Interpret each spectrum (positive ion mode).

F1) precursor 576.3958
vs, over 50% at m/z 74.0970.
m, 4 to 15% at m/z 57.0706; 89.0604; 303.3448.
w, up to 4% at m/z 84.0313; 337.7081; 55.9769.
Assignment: Low-mass fragments fit 89.0604 C4H9O2+, 74.0970 C4H12N+. No formula scored well. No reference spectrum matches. Eluted at 2.1 min.

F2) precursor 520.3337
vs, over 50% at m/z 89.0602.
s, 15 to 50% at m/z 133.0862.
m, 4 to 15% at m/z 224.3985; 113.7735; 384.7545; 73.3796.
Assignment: [M+NH4]+ of C22H46O12; best candidate, uncertain: undecaethylene glycol, OCCOCCOCCOCCOCCOCCOCCOCCOCCOCCOCCO. Eluted at 2.2 min.
Annotated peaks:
- 89.0602: C4H9O2+
- 133.0862: C6H13O3+
Candidates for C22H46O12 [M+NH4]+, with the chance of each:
- undecaethylene glycol, OCCOCCOCCOCCOCCOCCOCCOCCOCCOCCOCCO 0.65
- none of these 0.35

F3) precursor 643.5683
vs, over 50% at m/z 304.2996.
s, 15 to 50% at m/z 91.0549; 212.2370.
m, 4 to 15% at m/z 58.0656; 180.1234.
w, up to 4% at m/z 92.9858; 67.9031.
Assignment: Low-mass fragments fit 91.0549 C7H7+, 58.0656 C3H8N+. No formula scored well. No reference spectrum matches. Eluted at 4.9 min.

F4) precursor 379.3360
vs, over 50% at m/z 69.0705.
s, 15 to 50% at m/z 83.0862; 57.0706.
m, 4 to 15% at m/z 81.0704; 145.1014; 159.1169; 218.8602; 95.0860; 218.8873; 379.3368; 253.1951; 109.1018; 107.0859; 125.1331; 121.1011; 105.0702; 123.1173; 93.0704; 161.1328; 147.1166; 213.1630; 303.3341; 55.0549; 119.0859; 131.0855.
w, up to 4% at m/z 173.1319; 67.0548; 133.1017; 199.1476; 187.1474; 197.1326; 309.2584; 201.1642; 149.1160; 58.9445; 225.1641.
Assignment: Tentative composition C28H43+. Likely class: Steroids and steroid derivatives. Eluted at 6.2 min.
Annotated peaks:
- 55.0549: C4H7+
- 57.0706: C4H9+
- 69.0705: C5H9+
- 81.0704: C6H9+
- 83.0862: C6H11+
- 93.0704: C7H9+
- 95.0860: C7H11+
- 105.0702: C8H9+
- 107.0859: C8H11+
- 109.1018: C8H13+
- 119.0859: C9H11+
- 121.1011: C9H13+
- 123.1173: C9H15+
- 125.1331: C9H17+
- 131.0855: C10H11+
- 145.1014: C11H13+
- 147.1166: C11H15+
- 159.1169: C12H15+
- 161.1328: C12H17+
- 253.1951: C19H25+
- 379.3368: precursor

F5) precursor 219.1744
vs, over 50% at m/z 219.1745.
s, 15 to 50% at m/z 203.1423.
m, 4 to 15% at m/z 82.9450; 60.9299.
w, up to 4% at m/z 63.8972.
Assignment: Ion formula C15H23O+; adduct and structure open. A better scan would help confirm this. Eluted at 6.4 min.

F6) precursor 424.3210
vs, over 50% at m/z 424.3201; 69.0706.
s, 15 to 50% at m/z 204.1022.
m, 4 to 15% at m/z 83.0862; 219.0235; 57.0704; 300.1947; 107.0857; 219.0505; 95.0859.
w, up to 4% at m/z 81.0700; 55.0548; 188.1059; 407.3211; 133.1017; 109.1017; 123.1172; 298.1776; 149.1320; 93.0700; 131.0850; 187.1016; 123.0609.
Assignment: Tentative composition C28H42NO2+. Eluted at 6.4 min.
Annotated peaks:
- 55.0548: C4H7+
- 57.0704: C4H9+
- 69.0706: C5H9+
- 81.0700: C6H9+
- 83.0862: C6H11+
- 93.0700: C7H9+
- 95.0859: C7H11+
- 107.0857: C8H11+
- 109.1017: C8H13+
- 123.1172: C9H15+
- 131.0850: C10H11+
- 133.1017: C10H13+
- 149.1320: C11H17+
- 204.1022: C12H14NO2+
- 424.3201: precursor

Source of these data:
The study covers: Botrytis cinerea, Bacillus subtilis
Mass spectrometer: Q Exactive HF
Preparation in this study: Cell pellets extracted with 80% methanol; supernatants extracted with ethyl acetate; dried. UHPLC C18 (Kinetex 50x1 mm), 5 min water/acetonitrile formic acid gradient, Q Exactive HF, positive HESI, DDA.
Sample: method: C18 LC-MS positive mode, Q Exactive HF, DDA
Dataset: Botrytis-Bacillus - Interaction
Accession: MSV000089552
